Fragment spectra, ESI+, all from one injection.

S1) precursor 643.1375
Main peaks, over 25%: m/z 333.0629
Other peaks, up to 25%: m/z 70.0655 [C4H8N+]	72.0812	73.0287	86.0965 [C5H12N+]	87.0442	89.0599 [C4H9O2+]	105.0702	131.0492	133.0649	133.0858 [C6H13O3+]	161.0603	163.0746	191.0706	193.0858	253.0876	285.1122	334.0660
Which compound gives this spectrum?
Likely Sulfadimethoxine, COc1cc(NS(=O)(=O)c2ccc(N)cc2)nc(OC)n1 (C12H14N4O4S, [2M+Na]+). This ion alone may not settle the call. It comes off at 2.6 min.

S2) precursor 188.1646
Main peaks, over 25%: m/z 55.0548 [C4H7+ loss of C6H15NO2]	57.0704 [C4H9+ loss of C6H13NO2]	62.0605 [C2H8NO+ loss of C8H14O]	69.0339 [C4H5O+ loss of C6H17NO]	83.0493 [C5H7O+ loss of C5H15NO]	83.0859 [C6H11+ loss of C4H11NO2]	101.0599 [C5H9O2+ loss of C5H13N]	104.0306	160.0763
Other peaks, up to 25%: m/z 56.9654	67.0546 [C5H7+ loss of C5H15NO2]	69.0703 [C5H9+ loss of C5H13NO2]	77.0058	81.0701 [C6H9+ loss of C4H13NO2]	84.0527	95.0857 [C7H11+ loss of C3H11NO2]	113.0361	119.0857
What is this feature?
Ion C10H22NO2+, likely [M+H]+ of C10H21NO2; structure open. It comes off at 2.8 min.
Candidates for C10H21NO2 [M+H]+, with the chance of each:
- 0.38 NAE 8:0, CCCCCCCC(=O)NCCO
- 0.62 other

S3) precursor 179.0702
Main peaks, over 25%: m/z 147.0443 [C9H7O2+ loss of CH4O]
Other peaks, up to 25%: m/z 56.9653	67.0547	73.0288	81.0701	91.0543 [C7H7+ loss of C3H4O3]	93.0700	95.0493 [C6H7O+ loss of C4H4O2]	95.0856	105.0700	119.0493 [C8H7O+ loss of C2H4O2]	119.0857	133.1014	137.0963	148.0476	161.0964	161.1326	179.0715 [C10H11O3+ precursor]
Which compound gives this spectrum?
Likely Methyl 4-hydroxycinnamate, COC(=O)C=Cc1ccc(O)cc1 or a close isomer (C10H10O3, [M+H]+). It comes off at 2.8 min.
Candidates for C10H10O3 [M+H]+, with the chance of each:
- 0.46 Methyl 4-hydroxycinnamate, COC(=O)C=Cc1ccc(O)cc1
- 0.04 methyl (2E)-3-(3-hydroxyphenyl)acrylate, COC(=O)C=Cc1cccc(O)c1
- 0.50 other

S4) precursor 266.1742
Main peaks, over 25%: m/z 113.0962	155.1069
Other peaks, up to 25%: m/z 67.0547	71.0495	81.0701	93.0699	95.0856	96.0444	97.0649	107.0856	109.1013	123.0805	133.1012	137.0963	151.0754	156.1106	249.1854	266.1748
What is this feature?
Formula candidates: C15H24NO3+ 0.85. Under C15H24NO3+: fragments: 155.1069 C9H15O2+, 137.0963 C9H13O+, 123.0805 C8H11O+, 113.0962 C7H13O+, 109.1013 C8H13+, 107.0856 C8H11+, 97.0649 C6H9O+, 95.0856 C7H11+, 93.0699 C7H9+, 81.0701 C6H9+, 71.0495 C4H7O+, 67.0547 C5H7+. It comes off at 2.9 min.

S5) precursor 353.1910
Main peaks, over 25%: m/z 353.1907 [C18H29N2O3S+ precursor]
Other peaks, up to 25%: m/z 69.0703 [C5H9+]	81.0702 [C6H9+]	93.0702 [C7H9+]	95.0493 [C6H7O+]	95.0857 [C7H11+]	107.0856 [C8H11+]	109.0651 [C7H9O+]	109.1014 [C8H13+]	113.0600 [C6H9O2+]	119.0856 [C9H11+]	121.1014	123.0807 [C8H11O+]	123.1168 [C9H15+]	140.0167 [C6H6NOS+]	155.1066 [C9H15O2+ loss of C9H14N2OS]	157.0434 [C6H9N2OS+ loss of C12H20O2]	335.1799 [C18H27N2O2S+ loss of H2O]
Best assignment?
Best ion formula, uncertain: C18H29N2O3S+. It comes off at 3.0 min.

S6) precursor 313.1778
Main peaks, over 25%: m/z 67.0546 [C5H7+]	69.0703 [C5H9+]	71.0496 [C4H7O+]	79.0546 [C6H7+]	81.0702 [C6H9+]	93.0701 [C7H9+]	95.0857 [C7H11+]	97.0649 [C6H9O+]	105.0701 [C8H9+]	107.0858 [C8H11+]	109.1013 [C8H13+]	111.0805 [C7H11O+]	119.0857 [C9H11+ loss of C11H14O3]	121.1014	135.1170 [C10H15+ loss of C10H10O3]	255.1358	277.2176	313.1785 [C20H25O3+ precursor]
Annotation?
Ion formula C20H25O3+; adduct and structure open. This scan alone may not settle the call. It comes off at 3.0 min.

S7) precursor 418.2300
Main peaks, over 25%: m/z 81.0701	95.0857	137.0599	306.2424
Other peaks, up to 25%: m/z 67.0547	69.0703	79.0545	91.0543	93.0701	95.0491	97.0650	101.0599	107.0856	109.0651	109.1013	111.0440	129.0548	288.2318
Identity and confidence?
Fragments with one fitting formula: 109.1013 C8H13+, 107.0856 C8H11+, 95.0857 C7H11+, 93.0701 C7H9+, 91.0543 C7H7+, 81.0701 C6H9+, 79.0545 C6H7+, 69.0703 C5H9+, 67.0547 C5H7+. It comes off at 3.0 min.

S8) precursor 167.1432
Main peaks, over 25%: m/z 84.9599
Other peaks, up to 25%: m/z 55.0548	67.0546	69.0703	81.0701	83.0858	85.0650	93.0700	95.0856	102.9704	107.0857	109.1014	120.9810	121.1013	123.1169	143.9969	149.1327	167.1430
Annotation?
Ion formula C11H19O+; adduct and structure open. Much of the strong signal is not assigned to this ion. It comes off at 3.0 min.

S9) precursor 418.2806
Main peaks, over 25%: m/z 79.0545 [C6H7+]	81.0701 [C6H9+]	95.0856 [C7H11+]	109.0650 [C7H9O+]	109.1012 [C8H13+]	129.0546 [C6H9O3+]	137.0598 [C8H9O2+]
Other peaks, up to 25%: m/z 67.0547 [C5H7+]	69.0703 [C5H9+]	93.0702 [C7H9+]	95.0491 [C6H7O+]	97.0650 [C6H9O+]	101.0599 [C5H9O2+]	107.0490 [C7H7O+]	111.0444 [C6H7O2+]	121.0650 [C8H9O+]	121.1014	135.0804 [C9H11O+]
What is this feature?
Best ion formula, uncertain: C21H40NO7+. It comes off at 3.0 min.

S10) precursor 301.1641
Main peaks, over 25%: m/z 81.0701 [C6H9+]	83.0493 [C5H7O+]	95.0856 [C7H11+]	101.0599 [C5H9O2+]	123.1169 [C9H15+ loss of C6H10O6]	237.1852
Other peaks, up to 25%: m/z 55.0548 [C4H7+]	67.0546 [C5H7+]	93.0700 [C7H9+]	107.0856 [C8H11+ loss of C7H14O6]	109.1013 [C8H13+ loss of C7H12O6]	119.0856 [C9H11+ loss of C6H14O6]	121.1013	135.1171 [C10H15+ loss of C5H10O6]	158.1177	219.1740	247.1698	265.1800
What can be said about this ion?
Ion C15H25O6+, likely [M+H]+ of C15H24O6; structure open. This scan alone may not settle the call. It comes off at 3.0 min.

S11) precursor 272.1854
Main peaks, over 25%: m/z 67.0548 [C5H7+]	69.0703 [C5H9+]	81.0702 [C6H9+ loss of C8H17NO4]	83.0857 [C6H11+ loss of C8H15NO4]	93.0703 [C7H9+ loss of C7H17NO4]	95.0857 [C7H11+ loss of C7H15NO4]	107.0856 [C8H11+ loss of C6H15NO4]	109.1014 [C8H13+ loss of C6H13NO4]	121.1011	125.0965 [C8H13O+ loss of C6H13NO3]	133.1013 [C10H13+ loss of C4H13NO4]	135.1171 [C10H15+ loss of C4H11NO4]	137.0600 [C8H9O2+ loss of C6H17NO2]	145.1015 [C11H13+ loss of C3H13NO4]	253.1801	263.2126
Other peaks, up to 25%: m/z 69.0340 [C4H5O+]	83.0495 [C5H7O+ loss of C9H19NO3]
Annotation?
Best ion formula, uncertain: C14H26NO4+. It comes off at 3.1 min.

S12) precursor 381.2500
Main peaks, over 25%: m/z 79.0546 [C6H7+]	81.0701 [C6H9+]	93.0700 [C7H9+]	95.0492 [C6H7O+]	95.0857 [C7H11+]	105.0701 [C8H9+]	107.0856 [C8H11+]	109.0650 [C7H9O+]	119.0858 [C9H11+]	121.1013	131.0857 [C10H11+]	133.1012 [C10H13+]	145.1014 [C11H13+]	147.0806 [C10H11O+]	157.1013 [C12H13+]	159.1173 [C12H15+]	161.0963 [C11H13O+]	173.0964 [C12H13O+]
Best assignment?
Ion C19H33N4O4+, likely [M+H]+ of C19H32N4O4; structure open. This scan alone may not settle the call. It comes off at 3.1 min.

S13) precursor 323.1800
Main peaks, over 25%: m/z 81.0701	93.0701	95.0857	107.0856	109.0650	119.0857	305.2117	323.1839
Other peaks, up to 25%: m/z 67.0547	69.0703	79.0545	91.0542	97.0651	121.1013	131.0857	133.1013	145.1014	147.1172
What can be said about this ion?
Fragments with one fitting formula: 147.1172 C11H15+, 145.1014 C11H13+, 133.1013 C10H13+, 131.0857 C10H11+, 119.0857 C9H11+, 107.0856 C8H11+, 95.0857 C7H11+, 93.0701 C7H9+, 91.0542 C7H7+, 81.0701 C6H9+, 79.0545 C6H7+, 69.0703 C5H9+, 67.0547 C5H7+. Formula candidates: C13H27N2O7+ 0.12. It comes off at 3.2 min.

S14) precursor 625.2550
Main peaks, over 25%: m/z 121.0649 [C8H9O+]	175.0392 [C10H7O3+]	308.0676 [C18H12O5+•]	325.1071 [C19H17O5+]	351.0869 [C20H15O6+]	488.1708 [C28H26NO7+ loss of C8H11NO]
Other peaks, up to 25%: m/z 136.0759 [C8H10NO+]	137.0598 [C8H9O2+]	149.0600 [C9H9O2+]	164.0706 [C9H10NO2+]	177.0548 [C10H9O3+]	187.0390 [C11H7O3+]	201.0547 [C12H9O3+]	265.0860 [C17H13O3+]	293.0804 [C18H13O4+]	307.0960 [C19H15O4+]	352.0901	462.1916 [C27H28NO6+ loss of C9H9NO2]
Annotation?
Likely Grossamide or its isomer, COc1cc(C2Oc3c(OC)cc(C=CC(=O)NCCc4ccc(O)cc4)cc3C2C(=O)NCCc2ccc(O)cc2)ccc1O or a close isomer (C36H36N2O8, [M+H]+). It comes off at 3.2 min.
Candidates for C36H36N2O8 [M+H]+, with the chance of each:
- 0.36 Grossamide or its isomer, COc1cc(C2Oc3c(OC)cc(C=CC(=O)NCCc4ccc(O)cc4)cc3C2C(=O)NCCc2ccc(O)cc2)ccc1O
- 0.05 COc1cc(C=C(C(=O)NCCc2ccc(O)cc2)C(=Cc2ccc(O)c(OC)c2)C(=O)NCCc2ccc(O)cc2)ccc1O
- 0.03 COc1cc(O)cc(C2Oc3c(OC)cc(C=CC(=O)NCCc4ccc(O)cc4)cc3C2C(=O)NCCc2ccc(O)cc2)c1
- 0.56 other

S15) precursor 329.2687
Main peaks, over 25%: m/z 67.0546 [C5H7+]	69.0702 [C5H9+]	81.0701 [C6H9+]	93.0700 [C7H9+]	95.0857 [C7H11+]	97.1013 [C7H13+]	107.0857 [C8H11+]	109.1013 [C8H13+]	121.1013	123.1170 [C9H15+]	135.1171 [C10H15+ loss of C9H22O4]	261.2214 [C18H29O+ loss of CH8O3]	279.2318 [C18H31O2+ loss of CH6O2]
Other peaks, up to 25%: m/z 79.0546 [C6H7+]	83.0857 [C6H11+]	125.0963 [C8H13O+]	133.1013 [C10H13+ loss of C9H24O4]	147.1170 [C11H15+ loss of C8H22O4]
What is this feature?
Ion C19H37O4+, likely [M+H]+ of C19H36O4; structure open. It comes off at 3.5 min.

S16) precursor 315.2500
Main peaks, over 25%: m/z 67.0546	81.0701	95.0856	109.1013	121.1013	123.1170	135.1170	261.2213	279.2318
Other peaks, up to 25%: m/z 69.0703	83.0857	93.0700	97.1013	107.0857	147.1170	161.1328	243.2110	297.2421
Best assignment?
Fragments with one fitting formula: 109.1013 C8H13+, 107.0857 C8H11+, 97.1013 C7H13+, 95.0856 C7H11+, 93.0700 C7H9+, 83.0857 C6H11+, 81.0701 C6H9+, 69.0703 C5H9+, 67.0546 C5H7+. It comes off at 3.7 min.

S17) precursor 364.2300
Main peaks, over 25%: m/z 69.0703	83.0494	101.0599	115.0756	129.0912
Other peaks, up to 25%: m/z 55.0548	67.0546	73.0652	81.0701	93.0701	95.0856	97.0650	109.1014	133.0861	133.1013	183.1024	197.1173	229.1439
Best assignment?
Fragments with one fitting formula: 133.1013 C10H13+, 109.1014 C8H13+, 95.0856 C7H11+, 93.0701 C7H9+, 81.0701 C6H9+, 73.0652 C4H9O+, 69.0703 C5H9+, 67.0546 C5H7+, 55.0548 C4H7+. Formula candidates: C21H34NO2S+ 0.14. It comes off at 3.7 min.

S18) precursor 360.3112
Main peaks, over 25%: m/z 55.0548 [C4H7+]	67.0547 [C5H7+]	69.0703 [C5H9+]	79.0546 [C6H7+]	81.0702 [C6H9+]	83.0858 [C6H11+]	91.0544 [C7H7+]	93.0701 [C7H9+]	95.0856 [C7H11+]	97.0650 [C6H9O+]	99.0806 [C6H11O+]	105.0701 [C8H9+]	107.0857 [C8H11+]	109.1013 [C8H13+]	119.0858 [C9H11+]	121.1013	133.1015 [C10H13+]	135.0807 [C9H11O+]
Identity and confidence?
Ion C20H42NO4+, likely [M+NH4]+ of C20H38O4; structure open. It comes off at 3.7 min.

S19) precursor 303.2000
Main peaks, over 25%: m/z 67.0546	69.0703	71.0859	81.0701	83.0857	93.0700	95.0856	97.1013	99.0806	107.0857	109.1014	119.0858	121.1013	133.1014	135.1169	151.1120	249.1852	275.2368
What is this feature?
Formula candidates: C16H31O3S+ 0.60. Under C16H31O3S+: assigned ions: 249.1852 C16H25O2+, 151.1120 C10H15O+, 135.1169 C10H15+, 133.1014 C10H13+, 119.0858 C9H11+, 109.1014 C8H13+, 107.0857 C8H11+, 99.0806 C6H11O+, 97.1013 C7H13+, 95.0856 C7H11+, 93.0700 C7H9+, 83.0857 C6H11+, 81.0701 C6H9+, 71.0859 C5H11+, 69.0703 C5H9+, 67.0546 C5H7+. It comes off at 3.8 min.

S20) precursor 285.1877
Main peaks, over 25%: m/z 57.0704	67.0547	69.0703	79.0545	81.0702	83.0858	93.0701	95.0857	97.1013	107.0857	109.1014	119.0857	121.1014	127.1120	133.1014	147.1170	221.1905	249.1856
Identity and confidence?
Fragments with one fitting formula: 109.1014 C8H13+, 107.0857 C8H11+, 97.1013 C7H13+, 95.0857 C7H11+, 93.0701 C7H9+, 83.0858 C6H11+, 81.0702 C6H9+, 79.0545 C6H7+, 69.0703 C5H9+, 67.0547 C5H7+, 57.0704 C4H9+. Formula candidates: C16H29O2S+ 0.43. It comes off at 3.9 min.

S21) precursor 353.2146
Main peaks, over 25%: m/z 67.0546 [C5H7+]	69.0703 [C5H9+]	79.0545 [C6H7+]	81.0702 [C6H9+]	91.0544 [C7H7+]	93.0700 [C7H9+]	95.0857 [C7H11+]	97.0108 [C5H5S+]	105.0701 [C8H9+]	107.0857 [C8H11+]	109.1014 [C8H13+]	117.0700 [C9H9+]	119.0857 [C9H11+]	121.1013	131.0858 [C10H11+]	133.1014 [C10H13+]	145.1015 [C11H13+]	159.1172 [C12H15+ loss of C6H19NaO3S]
Best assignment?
Best ion formula, uncertain: C18H34NaO3S+. This ion alone may not settle the call. It comes off at 4.0 min.

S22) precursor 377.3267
Main peaks, over 25%: m/z 57.0340 [C3H5O+]	59.0497 [C3H7O+]	67.0547 [C5H7+]	69.0703 [C5H9+]	71.0495 [C4H7O+]	81.0702 [C6H9+]	83.0858 [C6H11+]	89.0599	95.0857 [C7H11+]	97.1013 [C7H13+]	107.0704 [C4H11O3+]	109.1014 [C8H13+]	111.1170 [C8H15+]	123.1170 [C9H15+]
Other peaks, up to 25%: m/z 55.0548 [C4H7+]	57.0704 [C4H9+]	93.0700 [C7H9+]	137.1328 [C10H17+]
Which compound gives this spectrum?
Best ion formula, uncertain: C21H45O5+. It comes off at 4.1 min.
Candidates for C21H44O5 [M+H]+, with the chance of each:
- 0.10 henicosane-1,2,3,12,13-pentol, CCCCCCCCC(O)C(O)CCCCCCCCC(O)C(O)CO
- 0.04 henicosane-1,1,19,20,21-pentol, OCC(O)C(O)CCCCCCCCCCCCCCCCCC(O)O
- 0.04 henicosane-1,2,3,5,21-pentol, OCCCCCCCCCCCCCCCCC(O)CC(O)C(O)CO
- 0.82 other

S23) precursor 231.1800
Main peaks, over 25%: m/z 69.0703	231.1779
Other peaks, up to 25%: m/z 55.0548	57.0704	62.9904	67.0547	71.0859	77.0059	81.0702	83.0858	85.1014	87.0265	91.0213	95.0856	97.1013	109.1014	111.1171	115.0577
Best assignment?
Fragments with one fitting formula: 111.1171 C8H15+, 71.0859 C5H11+, 69.0703 C5H9+, 57.0704 C4H9+, 55.0548 C4H7+. Formula candidates: C10H23N4O2+ 0.23. It comes off at 4.1 min.

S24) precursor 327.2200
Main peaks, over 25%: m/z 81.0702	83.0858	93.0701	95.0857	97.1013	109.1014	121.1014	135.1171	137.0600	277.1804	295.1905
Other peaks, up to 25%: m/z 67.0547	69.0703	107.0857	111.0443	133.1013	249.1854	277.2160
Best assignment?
Fragments with one fitting formula: 135.1171 C10H15+, 133.1013 C10H13+, 109.1014 C8H13+, 107.0857 C8H11+, 97.1013 C7H13+, 95.0857 C7H11+, 93.0701 C7H9+, 83.0858 C6H11+, 81.0702 C6H9+, 69.0703 C5H9+, 67.0547 C5H7+. It comes off at 4.1 min.

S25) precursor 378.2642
Main peaks, over 25%: m/z 67.0547 [C5H7+]	69.0703 [C5H9+]	79.0545 [C6H7+]	81.0702 [C6H9+]	91.0544 [C7H7+]	93.0700 [C7H9+]	95.0857 [C7H11+]	105.0702 [C8H9+]	107.0857 [C8H11+]	109.1014 [C8H13+]	117.0700 [C9H9+]	119.0858 [C9H11+]	121.1014	124.0065	131.0857 [C10H11+]	133.1015 [C10H13+]	145.1013 [C11H13+]	359.2203
Which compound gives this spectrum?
Ion C22H36NO4+, likely [M+NH4]+ of C22H32O4; structure open. It comes off at 4.1 min.
Candidates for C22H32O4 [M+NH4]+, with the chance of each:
- 0.46 Iloprost, CC#CCC(C)C(O)C=CC1C(O)CC2CC(=CCCCC(=O)O)CC21
- 0.54 other

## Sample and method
Source given for the study: environmental samples
MS platform: Q Exactive
Preparation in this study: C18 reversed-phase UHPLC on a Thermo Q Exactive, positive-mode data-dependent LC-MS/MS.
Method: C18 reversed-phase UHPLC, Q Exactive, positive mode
Data set: EMP 500 Metabolomics
